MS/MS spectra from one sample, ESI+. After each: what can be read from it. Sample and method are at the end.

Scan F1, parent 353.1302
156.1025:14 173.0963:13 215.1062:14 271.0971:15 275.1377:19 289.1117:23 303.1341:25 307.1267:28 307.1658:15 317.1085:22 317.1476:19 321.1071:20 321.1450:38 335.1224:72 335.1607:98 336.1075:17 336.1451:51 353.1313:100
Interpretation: Reads as calcium adduct ion (CaC16H26N2O2Cl+). (p = 0.61). Eluted at 2.5 min.

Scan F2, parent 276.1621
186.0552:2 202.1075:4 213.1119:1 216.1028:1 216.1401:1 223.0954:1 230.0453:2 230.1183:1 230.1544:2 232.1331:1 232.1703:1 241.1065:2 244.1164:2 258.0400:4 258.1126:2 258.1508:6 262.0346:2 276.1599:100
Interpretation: C16H22NO3+; most likely C16H21NO3 as [M+H]+. No structure assigned. Eluted at 2.5 min.

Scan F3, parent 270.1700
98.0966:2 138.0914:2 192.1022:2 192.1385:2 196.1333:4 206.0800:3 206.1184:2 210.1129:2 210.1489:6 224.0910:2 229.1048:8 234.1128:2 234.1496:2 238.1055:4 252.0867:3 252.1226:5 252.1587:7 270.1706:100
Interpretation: Best ion formula, uncertain: C14H24NO4+. (p = 0.72). Eluted at 2.3 min.
Assigned peaks: m/z 98.0966 C6H12N+ | m/z 138.0914 C8H12NO+ | m/z 192.1022 C11H14NO2+ | m/z 192.1385 C12H18NO+ | m/z 196.1333 C11H18NO2+ | m/z 206.1184 C12H16NO2+ | m/z 210.1129 C11H16NO3+ | m/z 210.1489 C12H20NO2+ | m/z 234.1496 C14H20NO2+ | m/z 252.1587 C14H22NO3+ | m/z 270.1706 C14H24NO4+ (precursor)

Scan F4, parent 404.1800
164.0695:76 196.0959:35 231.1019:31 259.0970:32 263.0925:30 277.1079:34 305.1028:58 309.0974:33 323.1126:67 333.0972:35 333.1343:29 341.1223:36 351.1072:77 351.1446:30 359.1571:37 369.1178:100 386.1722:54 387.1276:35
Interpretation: Likely metal adduct ion. (p = 0.65). Eluted at 2.5 min.

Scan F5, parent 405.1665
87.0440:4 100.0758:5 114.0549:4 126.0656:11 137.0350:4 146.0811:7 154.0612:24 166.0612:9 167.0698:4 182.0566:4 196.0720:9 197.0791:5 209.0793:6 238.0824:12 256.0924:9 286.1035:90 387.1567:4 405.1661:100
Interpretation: Low-mass fragments fit 154.0612 C6H8N3O2+, 146.0811 C6H12NO3+, 126.0656 C5H8N3O+, 100.0758 C5H10NO+. Eluted at 2.5 min.

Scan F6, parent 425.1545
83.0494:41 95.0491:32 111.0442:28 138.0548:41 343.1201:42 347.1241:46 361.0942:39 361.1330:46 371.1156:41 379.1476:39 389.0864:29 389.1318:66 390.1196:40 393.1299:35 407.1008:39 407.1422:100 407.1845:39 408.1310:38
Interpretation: Low-mass fragments fit 138.0548 C7H8NO2+, 111.0442 C6H7O2+, 95.0491 C6H7O+, 83.0494 C5H7O+. Eluted at 2.5 min.

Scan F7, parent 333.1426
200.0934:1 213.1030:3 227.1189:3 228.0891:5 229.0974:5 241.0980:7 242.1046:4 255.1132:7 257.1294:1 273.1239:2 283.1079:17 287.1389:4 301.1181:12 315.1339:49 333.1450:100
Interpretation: C17H21N2O5+; most likely C17H20N2O5 as [M+H]+. No structure assigned. (p = 0.90). Eluted at 2.4 min.
Assigned peaks: m/z 213.1030 C13H13N2O+ | m/z 228.0891 C13H12N2O2+• | m/z 229.0974 C13H13N2O2+ | m/z 241.0980 C14H13N2O2+ | m/z 255.1132 C15H15N2O2+ | m/z 273.1239 C15H17N2O3+ | m/z 283.1079 C16H15N2O3+ | m/z 287.1389 C16H19N2O3+ | m/z 301.1181 C16H17N2O4+ | m/z 315.1339 C17H19N2O4+ | m/z 333.1450 C17H21N2O5+ (precursor)

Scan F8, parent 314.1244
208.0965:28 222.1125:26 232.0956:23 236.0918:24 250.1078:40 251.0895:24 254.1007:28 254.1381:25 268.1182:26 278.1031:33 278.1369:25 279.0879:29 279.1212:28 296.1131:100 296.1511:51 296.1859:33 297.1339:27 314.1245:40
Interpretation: Composition C14H20NO7+; not identified further. This scan alone may not settle the call. (p = 0.90). Eluted at 2.6 min.
Assigned peaks: m/z 208.0965 C11H14NO3+ | m/z 222.1125 C12H16NO3+ | m/z 236.0918 C12H14NO4+ | m/z 250.1078 C13H16NO4+ | m/z 268.1182 C13H18NO5+ | m/z 278.1031 C14H16NO5+ | m/z 296.1131 C14H18NO6+ | m/z 314.1245 C14H20NO7+ (precursor)

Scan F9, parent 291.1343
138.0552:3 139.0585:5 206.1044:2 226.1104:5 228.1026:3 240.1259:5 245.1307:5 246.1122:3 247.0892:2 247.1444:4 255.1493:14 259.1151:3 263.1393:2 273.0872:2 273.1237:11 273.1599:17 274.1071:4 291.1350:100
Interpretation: Best ion formula, uncertain: C15H19N2O4+. Eluted at 2.3 min.

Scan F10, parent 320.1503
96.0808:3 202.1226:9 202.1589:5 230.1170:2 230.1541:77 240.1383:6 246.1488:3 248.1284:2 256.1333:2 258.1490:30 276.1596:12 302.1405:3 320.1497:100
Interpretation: C17H22NO5+; most likely C17H21NO5 as [M+H]+. No structure assigned. (p = 0.89). Eluted at 2.4 min.
Assigned peaks: m/z 96.0808 C6H10N+ | m/z 202.1226 C13H16NO+ | m/z 202.1589 C14H20N+ | m/z 230.1541 C15H20NO+ | m/z 240.1383 C16H18NO+ | m/z 246.1488 C15H20NO2+ | m/z 258.1490 C16H20NO2+ | m/z 276.1596 C16H22NO3+ | m/z 320.1497 C17H22NO5+ (precursor)

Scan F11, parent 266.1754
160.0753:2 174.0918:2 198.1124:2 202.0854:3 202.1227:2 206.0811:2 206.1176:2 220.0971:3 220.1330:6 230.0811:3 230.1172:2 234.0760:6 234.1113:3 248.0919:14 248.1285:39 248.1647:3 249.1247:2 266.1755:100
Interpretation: Best ion formula, uncertain: C15H24NO3+. Eluted at 2.3 min.

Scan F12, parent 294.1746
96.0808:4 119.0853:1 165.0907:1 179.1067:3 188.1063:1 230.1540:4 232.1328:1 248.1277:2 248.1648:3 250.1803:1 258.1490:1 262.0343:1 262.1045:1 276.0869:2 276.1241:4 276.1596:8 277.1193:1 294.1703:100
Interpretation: Low-mass fragments fit 119.0853 C9H11+, 96.0808 C6H10N+. Eluted at 2.4 min.

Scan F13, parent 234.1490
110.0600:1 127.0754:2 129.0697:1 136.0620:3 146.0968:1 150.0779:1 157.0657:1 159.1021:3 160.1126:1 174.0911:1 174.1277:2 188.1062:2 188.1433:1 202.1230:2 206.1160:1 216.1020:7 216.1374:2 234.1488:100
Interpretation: Composition C14H20NO2+; not identified further. (p = 0.91). Eluted at 2.5 min.
Assigned peaks: m/z 110.0600 C6H8NO+ | m/z 127.0754 C7H11O2+ | m/z 129.0697 C10H9+ | m/z 146.0968 C10H12N+ | m/z 157.0657 C11H9O+ | m/z 160.1126 C11H14N+ | m/z 174.0911 C11H12NO+ | m/z 174.1277 C12H16N+ | m/z 188.1062 C12H14NO+ | m/z 188.1433 C13H18N+ | m/z 202.1230 C13H16NO+ | m/z 216.1374 C14H18NO+ | m/z 234.1488 C14H20NO2+ (precursor)

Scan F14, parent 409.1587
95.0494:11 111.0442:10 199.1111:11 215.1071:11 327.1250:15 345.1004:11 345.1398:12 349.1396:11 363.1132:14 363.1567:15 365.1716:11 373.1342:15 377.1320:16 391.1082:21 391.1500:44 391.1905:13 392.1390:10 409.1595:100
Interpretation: Losses from the precursor: CH4O to 377.1320. Low-mass fragments fit 111.0442 C6H7O2+, 95.0494 C6H7O+. Eluted at 2.5 min.

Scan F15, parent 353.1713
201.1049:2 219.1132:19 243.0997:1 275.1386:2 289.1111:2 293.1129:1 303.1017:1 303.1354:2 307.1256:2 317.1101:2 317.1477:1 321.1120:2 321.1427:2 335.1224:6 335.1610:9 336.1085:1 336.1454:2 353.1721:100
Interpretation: Losses from the precursor: NH3 to 336.1454, H2O to 335.1610. Eluted at 2.6 min.

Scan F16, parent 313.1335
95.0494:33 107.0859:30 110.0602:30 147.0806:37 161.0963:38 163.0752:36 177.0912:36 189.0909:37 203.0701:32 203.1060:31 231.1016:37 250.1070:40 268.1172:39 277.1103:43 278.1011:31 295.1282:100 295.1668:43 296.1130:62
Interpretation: Low-mass fragments fit 110.0602 C6H8NO+, 107.0859 C8H11+, 95.0494 C6H7O+. Eluted at 2.5 min.

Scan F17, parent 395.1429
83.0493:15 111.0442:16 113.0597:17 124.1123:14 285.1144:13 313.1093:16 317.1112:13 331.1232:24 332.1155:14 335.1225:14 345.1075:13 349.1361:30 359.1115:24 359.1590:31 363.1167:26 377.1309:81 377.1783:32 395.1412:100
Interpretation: Best ion formula, uncertain: C18H23N2O8+. This scan alone may not settle the call. Eluted at 2.5 min.

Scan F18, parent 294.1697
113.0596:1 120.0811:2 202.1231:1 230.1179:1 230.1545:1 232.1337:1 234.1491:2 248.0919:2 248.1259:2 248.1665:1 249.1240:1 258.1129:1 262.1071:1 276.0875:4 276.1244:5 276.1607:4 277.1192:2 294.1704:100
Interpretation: Best ion formula, uncertain: C16H24NO4+. Eluted at 2.3 min.

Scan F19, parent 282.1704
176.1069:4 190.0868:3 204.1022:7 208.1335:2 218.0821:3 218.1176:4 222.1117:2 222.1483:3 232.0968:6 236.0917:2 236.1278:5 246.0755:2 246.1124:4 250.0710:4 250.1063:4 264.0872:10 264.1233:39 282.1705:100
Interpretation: C15H24NO4+; most likely C15H23NO4 as [M+H]+. No structure assigned. Eluted at 2.6 min.

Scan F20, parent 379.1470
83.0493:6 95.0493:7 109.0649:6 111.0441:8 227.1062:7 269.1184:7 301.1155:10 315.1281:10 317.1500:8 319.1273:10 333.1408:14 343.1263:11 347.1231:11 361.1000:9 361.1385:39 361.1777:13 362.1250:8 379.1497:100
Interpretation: Losses from the precursor: 2 H2O to 343.1263, CH2O2 to 333.1408. Low-mass fragments fit 111.0441 C6H7O2+, 109.0649 C7H9O+, 95.0493 C6H7O+, 83.0493 C5H7O+. Eluted at 2.6 min.

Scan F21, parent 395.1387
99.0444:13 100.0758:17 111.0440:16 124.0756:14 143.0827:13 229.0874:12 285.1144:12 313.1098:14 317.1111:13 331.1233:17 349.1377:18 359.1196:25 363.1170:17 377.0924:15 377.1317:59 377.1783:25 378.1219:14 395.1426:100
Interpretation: Losses from the precursor: CH2O2 + H2O to 331.1233. Low-mass fragments fit 124.0756 C7H10NO+, 111.0440 C6H7O2+, 100.0758 C5H10NO+, 99.0444 C5H7O2+. Eluted at 2.4 min.

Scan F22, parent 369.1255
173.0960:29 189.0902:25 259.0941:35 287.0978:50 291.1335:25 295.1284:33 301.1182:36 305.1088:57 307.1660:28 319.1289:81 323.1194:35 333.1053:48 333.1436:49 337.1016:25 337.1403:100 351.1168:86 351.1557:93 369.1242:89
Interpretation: Losses from the precursor: 2 H2O to 333.1053, CH2O2 to 323.1194, CH2O2 + H2O to 305.1088. Eluted at 2.4 min.

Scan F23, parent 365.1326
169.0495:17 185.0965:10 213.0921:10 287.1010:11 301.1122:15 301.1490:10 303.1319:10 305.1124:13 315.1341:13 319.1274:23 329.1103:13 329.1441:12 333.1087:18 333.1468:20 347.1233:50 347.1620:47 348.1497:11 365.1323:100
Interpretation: Best ion formula, uncertain: C17H21N2O7+. This scan alone may not settle the call. (p = 0.64). Eluted at 2.5 min.
Assigned peaks: m/z 169.0495 C8H9O4+ | m/z 185.0965 C13H13O+ | m/z 287.1010 C12H17NO7+• | m/z 305.1124 C15H17N2O5+ | m/z 333.1087 C16H17N2O6+ | m/z 347.1233 C17H19N2O6+ | m/z 365.1323 C17H21N2O7+ (precursor)

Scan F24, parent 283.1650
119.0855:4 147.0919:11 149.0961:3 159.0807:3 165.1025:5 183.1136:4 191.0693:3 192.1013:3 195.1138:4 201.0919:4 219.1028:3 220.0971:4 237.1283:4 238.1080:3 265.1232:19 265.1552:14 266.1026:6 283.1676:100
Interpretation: Losses from the precursor: H2O to 265.1552, C2H7N to 238.1080, C3H9NO2 to 192.1013. Low-mass fragments fit 165.1025 C9H13N2O+, 149.0961 C10H13O+, 147.0919 C9H11N2+, 119.0855 C9H11+. Eluted at 2.5 min.

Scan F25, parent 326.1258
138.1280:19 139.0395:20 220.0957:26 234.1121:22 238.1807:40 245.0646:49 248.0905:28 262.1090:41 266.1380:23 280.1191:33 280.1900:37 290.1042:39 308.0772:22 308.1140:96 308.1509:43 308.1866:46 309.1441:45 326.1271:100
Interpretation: Losses from the precursor: 2 H2O to 290.1042, CH2O2 + H2O to 262.1090. Low-mass fragments fit 139.0395 C7H7O3+, 138.1280 C9H16N+. Eluted at 2.4 min.

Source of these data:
Source given for the study: environmental samples
Acquired on: Q Exactive
Sample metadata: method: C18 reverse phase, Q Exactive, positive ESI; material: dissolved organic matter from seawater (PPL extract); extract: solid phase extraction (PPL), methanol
Dataset: Lab ETNP 2017 and 2018
Keywords: DOM, marine metabolomes
